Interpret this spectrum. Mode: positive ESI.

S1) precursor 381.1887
strong (>30%): 381.1889 [C18H30NaO7+ (precursor)] 223.0943 [C10H16NaO4+] 209.0788 [C9H14NaO4+] 179.1047 [C9H16NaO2+] 177.0889 [C9H14NaO2+] 137.0966 123.0807 123.0419 [C5H8NaO2+] 113.0600 [C6H9O2+] 111.0806 [C7H11O+] 101.0599 [C5H9O2+] 99.0442 [C5H7O2+] 97.0650 [C6H9O+]
medium (5-30%): 233.1514 [C13H22NaO2+] 121.1016 115.0757 [C6H11O2+] 109.0651 [C7H9O+] 99.0806 [C6H11O+] 95.0856 [C7H11+] 85.0649 [C5H9O+] 71.0495 [C4H7O+] 57.0340 [C3H5O+]
-> C18H30NaO7+; most likely C18H30O7 as [M+Na]+. No structure assigned. Eluted at 3.7 min.

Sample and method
Organism or sample type: Mus musculus
Mass spectrometer: Q Exactive
Study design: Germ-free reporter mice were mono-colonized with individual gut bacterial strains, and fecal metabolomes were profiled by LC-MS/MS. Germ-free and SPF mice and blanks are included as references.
Material: feces
Treatment: mono-colonized with Bacteroides fragilis
Project: Mono-Colonized GF Reporter Mice
